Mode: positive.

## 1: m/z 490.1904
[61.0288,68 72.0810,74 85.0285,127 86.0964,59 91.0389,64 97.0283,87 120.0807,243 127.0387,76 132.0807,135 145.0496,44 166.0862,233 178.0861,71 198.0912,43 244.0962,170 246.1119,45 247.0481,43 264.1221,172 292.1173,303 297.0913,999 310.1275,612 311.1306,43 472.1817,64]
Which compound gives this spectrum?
Ion C21H32NO12+, likely [M+H]+ of C21H31NO12; structure open. RT 0.5 min.
Candidates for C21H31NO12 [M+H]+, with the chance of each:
19% O=C(O)C(Cc1ccccc1)NCC1(O)OCC(O)C(OC2OC(CO)C(O)C(O)C2O)C1O
5% O=C(O)C(Cc1ccccc1)NCC1(O)OC(CO)C(OC2OC(CO)C(O)C(O)C2O)C1O (in silico)
76% other
Fragment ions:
61.0288 = C2H5O2+
72.0810 = C4H10N+
85.0285 = C4H5O2+
86.0964 = C5H12N+
91.0389 = C3H7O3+
97.0283 = C5H5O2+
120.0807 = C8H10N+
127.0387 = C6H7O3+
132.0807 = C9H10N+
145.0496 = C6H9O4+
166.0862 = C9H12NO2+
178.0861 = C10H12NO2+
198.0912 = C13H12NO+
244.0962 = C14H14NO3+
246.1119 = C14H16NO3+
264.1221 = C14H18NO4+
292.1173 = C15H18NO5+
310.1275 = C15H20NO6+
472.1817 = C21H30NO11+ (loss of H2O)

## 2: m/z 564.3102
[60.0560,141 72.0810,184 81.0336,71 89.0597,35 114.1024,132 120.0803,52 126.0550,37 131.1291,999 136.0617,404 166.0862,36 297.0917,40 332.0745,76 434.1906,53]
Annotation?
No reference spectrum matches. No confident formula. Fragments with one fitting formula: 136.0617 C5H6N5+, 131.1291 C5H15N4+, 120.0803 C8H10N+, 114.1024 C5H12N3+, 81.0336 C5H5O+, 72.0810 C4H10N+. RT 0.5 min.

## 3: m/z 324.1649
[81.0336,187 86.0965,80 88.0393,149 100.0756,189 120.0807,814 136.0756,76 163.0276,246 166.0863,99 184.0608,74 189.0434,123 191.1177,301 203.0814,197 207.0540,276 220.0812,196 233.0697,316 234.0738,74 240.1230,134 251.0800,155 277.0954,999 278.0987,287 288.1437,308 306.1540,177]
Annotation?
Ion formula C13H26NO8+; adduct and structure open. A better scan would help confirm this. RT 0.5 min.

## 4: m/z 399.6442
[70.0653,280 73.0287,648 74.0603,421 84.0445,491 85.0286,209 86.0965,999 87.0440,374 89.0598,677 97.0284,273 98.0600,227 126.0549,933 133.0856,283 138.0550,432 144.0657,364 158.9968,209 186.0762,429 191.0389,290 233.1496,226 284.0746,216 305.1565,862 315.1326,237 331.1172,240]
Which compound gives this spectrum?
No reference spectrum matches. No confident formula. Fragments with one fitting formula: 144.0657 C6H10NO3+, 138.0550 C7H8NO2+, 126.0549 C6H8NO2+, 98.0600 C5H8NO+, 97.0284 C5H5O2+, 89.0598 C4H9O2+, 87.0440 C4H7O2+, 86.0965 C5H12N+, 85.0286 C4H5O2+, 84.0445 C4H6NO+, 74.0603 C3H8NO+, 73.0287 C3H5O2+, 70.0653 C4H8N+. RT 0.6 min.

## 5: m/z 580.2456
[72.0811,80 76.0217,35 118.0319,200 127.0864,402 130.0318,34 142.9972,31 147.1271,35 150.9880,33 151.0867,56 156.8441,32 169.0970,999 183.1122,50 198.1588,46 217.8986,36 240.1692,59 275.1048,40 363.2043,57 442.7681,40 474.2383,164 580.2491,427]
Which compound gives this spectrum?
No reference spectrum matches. No confident formula. Fragments with one fitting formula: 169.0970 C8H13N2O2+, 151.0867 C8H11N2O+, 127.0864 C6H11N2O+, 72.0811 C4H10N+. RT 1.6 min.

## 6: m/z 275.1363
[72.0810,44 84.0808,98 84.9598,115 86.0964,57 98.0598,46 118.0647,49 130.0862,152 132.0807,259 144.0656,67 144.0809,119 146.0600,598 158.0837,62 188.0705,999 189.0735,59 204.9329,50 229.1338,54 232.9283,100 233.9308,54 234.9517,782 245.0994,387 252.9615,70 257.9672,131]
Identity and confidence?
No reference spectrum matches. No confident formula. Fragments with one fitting formula: 144.0656 C6H10NO3+, 132.0807 C9H10N+, 130.0862 C6H12NO2+, 86.0964 C5H12N+, 84.0808 C5H10N+. RT 1.6 min.

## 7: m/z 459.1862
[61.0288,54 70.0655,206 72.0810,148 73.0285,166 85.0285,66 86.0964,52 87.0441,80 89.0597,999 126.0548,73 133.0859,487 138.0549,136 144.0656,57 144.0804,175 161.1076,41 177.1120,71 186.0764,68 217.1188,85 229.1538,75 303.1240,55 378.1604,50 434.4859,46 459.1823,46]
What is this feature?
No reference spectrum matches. Ranked ion formulas (unconfirmed): C22H27N4O7+, score 0.21. Fragments with one fitting formula: 144.0804 C10H10N+, 144.0656 C6H10NO3+, 138.0549 C7H8NO2+, 126.0548 C6H8NO2+, 89.0597 C4H9O2+, 87.0441 C4H7O2+, 86.0964 C5H12N+, 85.0285 C4H5O2+, 73.0285 C3H5O2+, 72.0810 C4H10N+, 70.0655 C4H8N+, 61.0288 C2H5O2+. RT 1.6 min.

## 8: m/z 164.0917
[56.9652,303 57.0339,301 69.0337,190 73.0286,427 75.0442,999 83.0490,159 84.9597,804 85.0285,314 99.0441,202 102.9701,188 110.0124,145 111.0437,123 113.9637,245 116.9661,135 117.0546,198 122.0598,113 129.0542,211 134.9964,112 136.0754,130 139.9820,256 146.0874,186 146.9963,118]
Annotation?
Best ion formula, uncertain: C6H14NO4+. RT 1.6 min.
Fragment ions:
57.0339 = C3H5O+
69.0337 = C4H5O+ (loss of C2H9NO3)
73.0286 = C3H5O2+ (loss of C3H9NO2)
75.0442 = C3H7O2+ (loss of C3H7NO2)
83.0490 = C5H7O+ (loss of CH7NO3)
85.0285 = C4H5O2+ (loss of C2H9NO2)
99.0441 = C5H7O2+ (loss of CH7NO2)
111.0437 = C6H7O2+ (loss of 2 H2O + NH3)
117.0546 = C5H9O3+ (loss of CH5NO)
129.0542 = C6H9O3+ (loss of H2O + NH3)

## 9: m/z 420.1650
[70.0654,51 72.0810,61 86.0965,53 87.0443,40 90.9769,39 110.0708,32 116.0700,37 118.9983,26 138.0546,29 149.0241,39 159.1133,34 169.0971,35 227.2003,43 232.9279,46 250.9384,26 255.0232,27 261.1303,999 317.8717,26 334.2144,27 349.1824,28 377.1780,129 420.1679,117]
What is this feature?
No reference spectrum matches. No confident formula. Fragments with one fitting formula: 86.0965 C5H12N+, 72.0810 C4H10N+, 70.0654 C4H8N+. RT 1.6 min.

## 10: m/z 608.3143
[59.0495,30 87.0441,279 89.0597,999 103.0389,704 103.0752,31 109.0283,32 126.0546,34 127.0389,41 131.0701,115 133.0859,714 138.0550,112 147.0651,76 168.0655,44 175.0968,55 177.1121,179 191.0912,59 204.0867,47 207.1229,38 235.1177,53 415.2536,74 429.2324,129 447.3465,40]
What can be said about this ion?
Ion C24H50NO16+, likely [M+NH4]+ of C24H46O16; structure open. RT 2.5 min.
Candidates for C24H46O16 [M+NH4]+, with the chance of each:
12% O=C(O)C1OC(OCCOCCOCCOCCOCCOCCOCCOCCOCCO)C(O)C(O)C1O (in silico)
88% other
Fragment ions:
87.0441 = C4H7O2+
89.0597 = C4H9O2+
103.0389 = C4H7O3+
127.0389 = C6H7O3+
131.0701 = C6H11O3+
147.0651 = C6H11O4+
168.0655 = C8H10NO3+
175.0968 = C8H15O4+
177.1121 = C8H17O4+
191.0912 = C8H15O5+
204.0867 = C8H14NO5+
235.1177 = C10H19O6+
415.2536 = C18H39O10+
429.2324 = C18H37O11+

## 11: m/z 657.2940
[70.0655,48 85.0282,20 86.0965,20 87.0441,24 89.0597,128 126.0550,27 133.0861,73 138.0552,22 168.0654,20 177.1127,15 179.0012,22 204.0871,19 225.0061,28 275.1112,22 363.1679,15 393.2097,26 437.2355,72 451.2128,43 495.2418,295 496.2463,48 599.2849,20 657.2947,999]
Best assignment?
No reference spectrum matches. No confident formula. Precursor loses C6H10O5 to 495.2418. Fragments with one fitting formula: 168.0654 C8H10NO3+, 138.0552 C7H8NO2+, 126.0550 C6H8NO2+, 89.0597 C4H9O2+, 87.0441 C4H7O2+, 86.0965 C5H12N+, 85.0282 C4H5O2+, 70.0655 C4H8N+. RT 2.5 min.

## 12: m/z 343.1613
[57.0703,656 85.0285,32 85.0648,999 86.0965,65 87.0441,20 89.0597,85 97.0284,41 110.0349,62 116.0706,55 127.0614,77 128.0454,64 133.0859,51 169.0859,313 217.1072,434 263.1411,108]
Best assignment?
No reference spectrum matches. Ranked ion formulas (unconfirmed): C14H23N4O6+, score 0.19. Fragments with one fitting formula: 116.0706 C5H10NO2+, 110.0349 C4H4N3O+, 89.0597 C4H9O2+, 86.0965 C5H12N+, 85.0648 C5H9O+, 57.0703 C4H9+. RT 2.6 min.

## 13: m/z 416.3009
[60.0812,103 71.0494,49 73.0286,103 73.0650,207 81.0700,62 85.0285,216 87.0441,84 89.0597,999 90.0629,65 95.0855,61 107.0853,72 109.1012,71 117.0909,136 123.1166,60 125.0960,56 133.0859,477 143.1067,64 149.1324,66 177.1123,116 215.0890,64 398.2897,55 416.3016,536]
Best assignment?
Best ion formula, uncertain: C22H42NO6+. RT 3.7 min.
Fragment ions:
60.0812 = C3H10N+
71.0494 = C4H7O+
73.0286 = C3H5O2+
73.0650 = C4H9O+
81.0700 = C6H9+
85.0285 = C4H5O2+
87.0441 = C4H7O2+
95.0855 = C7H11+
107.0853 = C8H11+
109.1012 = C8H13+
117.0909 = C6H13O2+
123.1166 = C9H15+
125.0960 = C8H13O+
143.1067 = C8H15O2+
149.1324 = C11H17+
398.2897 = C22H40NO5+ (loss of H2O)
416.3016 = precursor

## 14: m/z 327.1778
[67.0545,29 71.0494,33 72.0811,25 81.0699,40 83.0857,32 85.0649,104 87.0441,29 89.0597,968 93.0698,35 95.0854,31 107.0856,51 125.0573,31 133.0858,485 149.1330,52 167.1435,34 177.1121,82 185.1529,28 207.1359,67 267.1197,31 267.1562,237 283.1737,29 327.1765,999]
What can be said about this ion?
Ion C15H28NaO6+, likely [M+Na]+ of C15H28O6; structure open. RT 3.7 min.
Fragment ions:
81.0699 = C6H9+
85.0649 = C5H9O+
89.0597 = C4H9O2+
107.0856 = C8H11+
149.1330 = C11H17+
177.1121 = C8H17O4+
207.1359 = C11H20NaO2+
267.1562 = C13H24NaO4+ (loss of C2H4O2)
327.1765 = precursor

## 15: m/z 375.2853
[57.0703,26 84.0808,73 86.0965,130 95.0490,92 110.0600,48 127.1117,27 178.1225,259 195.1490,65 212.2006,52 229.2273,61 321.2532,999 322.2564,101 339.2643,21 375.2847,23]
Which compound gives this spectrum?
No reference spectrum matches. Ranked ion formulas (unconfirmed): C19H39N2O5+, score 0.83. If right, neutral C19H38N2O5, [M+H]+. Under C19H39N2O5+: peaks explained: 321.2532 C19H33N2O2+, 229.2273 C13H29N2O+, 212.2006 C13H26NO+, 195.1490 C11H19N2O+, 178.1225 C11H16NO+, 110.0600 C6H8NO+, 95.0490 C6H7O+, 86.0965 C5H12N+, 84.0808 C5H10N+. Precursor loses 3 H2O to 321.2532. RT 3.8 min.

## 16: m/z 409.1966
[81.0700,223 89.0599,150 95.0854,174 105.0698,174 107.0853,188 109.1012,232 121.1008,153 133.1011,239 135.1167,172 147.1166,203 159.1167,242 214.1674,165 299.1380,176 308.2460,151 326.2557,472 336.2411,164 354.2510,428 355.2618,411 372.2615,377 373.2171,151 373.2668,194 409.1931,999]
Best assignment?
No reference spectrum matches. No confident formula. Fragments with one fitting formula: 159.1167 C12H15+, 147.1166 C11H15+, 135.1167 C10H15+, 121.1008 C9H13+, 109.1012 C8H13+, 107.0853 C8H11+, 105.0698 C8H9+, 95.0854 C7H11+, 89.0599 C4H9O2+, 81.0700 C6H9+. RT 4.3 min.

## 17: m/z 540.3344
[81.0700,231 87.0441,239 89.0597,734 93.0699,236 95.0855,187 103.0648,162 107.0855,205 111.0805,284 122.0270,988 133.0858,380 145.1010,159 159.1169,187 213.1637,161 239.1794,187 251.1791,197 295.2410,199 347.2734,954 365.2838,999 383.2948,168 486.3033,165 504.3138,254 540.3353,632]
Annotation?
Best ion formula, uncertain: C29H50NO6S+. RT 4.5 min.
Fragment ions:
81.0700 = C6H9+
87.0441 = C4H7O2+
93.0699 = C7H9+
95.0855 = C7H11+
107.0855 = C8H11+
111.0805 = C7H11O+
122.0270 = C3H8NO2S+
145.1010 = C11H13+
159.1169 = C12H15+
213.1637 = C16H21+
239.1794 = C18H23+
251.1791 = C19H23+
295.2410 = C22H31+
347.2734 = C26H35+
365.2838 = C26H37O+
383.2948 = C26H39O2+
486.3033 = C29H44NO3S+ (loss of 3 H2O)
504.3138 = C29H46NO4S+ (loss of 2 H2O)
540.3353 = precursor

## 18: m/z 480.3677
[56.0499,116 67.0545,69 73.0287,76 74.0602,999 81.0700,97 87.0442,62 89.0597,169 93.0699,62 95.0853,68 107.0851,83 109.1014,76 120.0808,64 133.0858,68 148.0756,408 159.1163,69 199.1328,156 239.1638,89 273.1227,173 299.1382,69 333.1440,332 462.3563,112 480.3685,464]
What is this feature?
Ion C28H50NO5+, likely [M+H]+ of C28H49NO5; structure open. RT 4.5 min.
Fragment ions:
56.0499 = C3H6N+
67.0545 = C5H7+
73.0287 = C3H5O2+
74.0602 = C3H8NO+
81.0700 = C6H9+
87.0442 = C4H7O2+
93.0699 = C7H9+
95.0853 = C7H11+
107.0851 = C8H11+
109.1014 = C8H13+
120.0808 = C8H10N+
148.0756 = C9H10NO+
159.1163 = C12H15+
199.1328 = C11H19O3+
239.1638 = C14H23O3+
462.3563 = C28H48NO4+ (loss of H2O)
480.3685 = precursor

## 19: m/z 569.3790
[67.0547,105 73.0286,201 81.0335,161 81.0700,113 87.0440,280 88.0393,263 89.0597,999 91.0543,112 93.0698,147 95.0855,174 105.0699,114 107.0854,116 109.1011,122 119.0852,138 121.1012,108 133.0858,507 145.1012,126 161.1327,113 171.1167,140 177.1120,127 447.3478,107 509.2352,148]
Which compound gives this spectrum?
Ion C28H54N2NaO8+, likely [2M+Na]+ of C14H27NO4; structure open. This ion alone may not settle the call. RT 4.7 min.
Fragment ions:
67.0547 = C5H7+
73.0286 = C3H5O2+
81.0335 = C5H5O+
81.0700 = C6H9+
87.0440 = C4H7O2+
88.0393 = C3H6NO2+
91.0543 = C7H7+
93.0698 = C7H9+
95.0855 = C7H11+
105.0699 = C8H9+
107.0854 = C8H11+
109.1011 = C8H13+
119.0852 = C9H11+
121.1012 = C9H13+
145.1012 = C11H13+
161.1327 = C12H17+
171.1167 = C13H15+

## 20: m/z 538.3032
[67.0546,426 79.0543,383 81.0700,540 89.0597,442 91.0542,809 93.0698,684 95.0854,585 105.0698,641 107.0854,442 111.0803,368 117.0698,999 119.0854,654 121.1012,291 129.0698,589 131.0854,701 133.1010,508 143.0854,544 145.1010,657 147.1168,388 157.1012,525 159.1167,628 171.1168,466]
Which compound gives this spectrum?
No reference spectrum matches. Ranked ion formulas (unconfirmed): C25H48NO9S+, score 0.81. Under C25H48NO9S+: main product ions: 171.1168 C13H15+, 159.1167 C12H15+, 157.1012 C12H13+, 147.1168 C11H15+, 145.1010 C11H13+, 143.0854 C11H11+, 131.0854 C10H11+, 129.0698 C10H9+, 121.1012 C9H13+, 119.0854 C9H11+, 117.0698 C9H9+, 111.0803 C7H11O+, 107.0854 C8H11+, 105.0698 C8H9+, 95.0854 C7H11+, 93.0698 C7H9+, 91.0542 C7H7+, 89.0597 C4H9O2+, 81.0700 C6H9+, 79.0543 C6H7+, 67.0546 C5H7+. RT 5.1 min.

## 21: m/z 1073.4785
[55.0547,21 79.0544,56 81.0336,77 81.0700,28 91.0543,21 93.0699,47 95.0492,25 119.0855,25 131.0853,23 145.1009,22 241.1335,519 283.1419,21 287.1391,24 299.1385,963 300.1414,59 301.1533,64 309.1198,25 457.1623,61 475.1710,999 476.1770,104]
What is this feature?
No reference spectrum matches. No confident formula. Fragments with one fitting formula: 81.0336 C5H5O+, 79.0544 C6H7+. RT 5.4 min.

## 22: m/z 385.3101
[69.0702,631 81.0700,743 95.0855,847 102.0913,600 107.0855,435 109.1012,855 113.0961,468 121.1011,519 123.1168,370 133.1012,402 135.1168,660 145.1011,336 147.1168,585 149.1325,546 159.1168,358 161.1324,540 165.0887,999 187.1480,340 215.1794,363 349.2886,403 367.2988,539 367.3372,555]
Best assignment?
Best ion formula, uncertain: C26H41O2+. RT 5.7 min.
Candidates, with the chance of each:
6% CC(CCCCC(=O)O)C1CCC2C3CC=C4CC(O)CCC4(C)C3CCC12C as [M+H-H2O]+
3% CC(CC(C)C1CCC2C3C(O)C(C)C4CC(O)CCC4(C)C3CCC12C)C(=O)O as [M+H-2H2O]+
3% CCC(CC(C)C1CCC2C3C(O)CC4CC(O)CCC4(C)C3CCC12C)C(=O)O as [M+H-2H2O]+
88% other
Fragment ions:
69.0702 = C5H9+
81.0700 = C6H9+
95.0855 = C7H11+
107.0855 = C8H11+
109.1012 = C8H13+
113.0961 = C7H13O+
121.1011 = C9H13+
123.1168 = C9H15+
135.1168 = C10H15+
145.1011 = C11H13+
147.1168 = C11H15+
149.1325 = C11H17+
159.1168 = C12H15+
161.1324 = C12H17+
187.1480 = C14H19+
215.1794 = C16H23+
349.2886 = C26H37+ (loss of 2 H2O)
367.2988 = C26H39O+ (loss of H2O)

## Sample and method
Organism: Homo sapiens
Instrument: Q Exactive
Study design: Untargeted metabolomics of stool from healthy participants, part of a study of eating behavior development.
Material: stool
Extract: ethanol-water (9:1)
Method: C18 RP-UHPLC, Q Exactive, positive mode
Clinical group: healthy
Dataset: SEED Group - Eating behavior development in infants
Keywords: Metabolomics
